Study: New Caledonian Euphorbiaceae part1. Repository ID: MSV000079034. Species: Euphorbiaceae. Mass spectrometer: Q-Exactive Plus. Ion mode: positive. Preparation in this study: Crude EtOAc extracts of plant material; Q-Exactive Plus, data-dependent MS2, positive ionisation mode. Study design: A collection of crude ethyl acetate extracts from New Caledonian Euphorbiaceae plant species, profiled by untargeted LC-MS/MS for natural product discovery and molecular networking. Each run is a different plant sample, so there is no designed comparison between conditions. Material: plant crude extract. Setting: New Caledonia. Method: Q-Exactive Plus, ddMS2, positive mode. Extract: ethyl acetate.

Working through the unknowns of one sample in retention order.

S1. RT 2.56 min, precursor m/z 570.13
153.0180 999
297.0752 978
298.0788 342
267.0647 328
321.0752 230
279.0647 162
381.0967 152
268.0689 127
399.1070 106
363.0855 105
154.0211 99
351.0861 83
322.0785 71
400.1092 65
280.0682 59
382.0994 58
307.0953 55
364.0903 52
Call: Ion formula probably C28H25O13+. The selected precursor is its M+1 isotope peak.

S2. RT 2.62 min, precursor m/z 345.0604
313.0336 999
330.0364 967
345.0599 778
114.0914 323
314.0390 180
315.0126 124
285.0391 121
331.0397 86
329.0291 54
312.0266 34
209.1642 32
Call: By mass alone: 114.0914 C6H12NO+.

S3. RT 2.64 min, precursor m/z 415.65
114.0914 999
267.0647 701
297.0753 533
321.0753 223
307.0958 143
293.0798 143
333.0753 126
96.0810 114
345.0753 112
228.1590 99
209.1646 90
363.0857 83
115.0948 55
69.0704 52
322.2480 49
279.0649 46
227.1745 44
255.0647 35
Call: By mass alone: 114.0914 C6H12NO+, 96.0810 C6H10N+, 69.0704 C5H9+.

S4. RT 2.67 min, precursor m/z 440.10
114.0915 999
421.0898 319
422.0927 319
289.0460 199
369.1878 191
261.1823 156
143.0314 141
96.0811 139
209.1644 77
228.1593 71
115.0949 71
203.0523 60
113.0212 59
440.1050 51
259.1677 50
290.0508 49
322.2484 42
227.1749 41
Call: By mass alone: 114.0915 C6H12NO+, 96.0811 C6H10N+.

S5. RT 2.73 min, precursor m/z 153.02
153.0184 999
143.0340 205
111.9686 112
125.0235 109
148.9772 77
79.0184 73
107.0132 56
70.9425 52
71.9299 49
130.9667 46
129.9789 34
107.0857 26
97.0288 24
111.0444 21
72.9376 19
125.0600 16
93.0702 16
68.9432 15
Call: By mass alone: 125.0235 C6H5O3+, 97.0288 C5H5O2+, 79.0184 C5H3O+.

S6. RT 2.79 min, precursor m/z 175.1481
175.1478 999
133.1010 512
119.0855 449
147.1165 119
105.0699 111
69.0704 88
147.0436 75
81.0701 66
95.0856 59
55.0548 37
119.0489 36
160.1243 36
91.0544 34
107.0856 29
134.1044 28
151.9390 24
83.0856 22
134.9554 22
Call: By mass alone: 147.1165 C11H15+, 119.0855 C9H11+, 105.0699 C8H9+, 95.0856 C7H11+, 91.0544 C7H7+, 81.0701 C6H9+, 69.0704 C5H9+, 55.0548 C4H7+.

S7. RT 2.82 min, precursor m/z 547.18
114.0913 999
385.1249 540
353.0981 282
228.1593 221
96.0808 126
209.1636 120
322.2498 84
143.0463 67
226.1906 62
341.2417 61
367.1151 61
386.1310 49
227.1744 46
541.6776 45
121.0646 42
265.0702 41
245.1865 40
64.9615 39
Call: By mass alone: 114.0913 C6H12NO+, 96.0808 C6H10N+.

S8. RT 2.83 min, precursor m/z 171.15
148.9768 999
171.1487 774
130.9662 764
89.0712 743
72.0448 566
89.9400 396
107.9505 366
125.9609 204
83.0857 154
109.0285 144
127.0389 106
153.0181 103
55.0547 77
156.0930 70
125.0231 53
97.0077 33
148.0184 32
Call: By mass alone: 89.0712 C3H9N2O+, 83.0857 C6H11+, 72.0448 C3H6NO+, 55.0547 C4H7+.
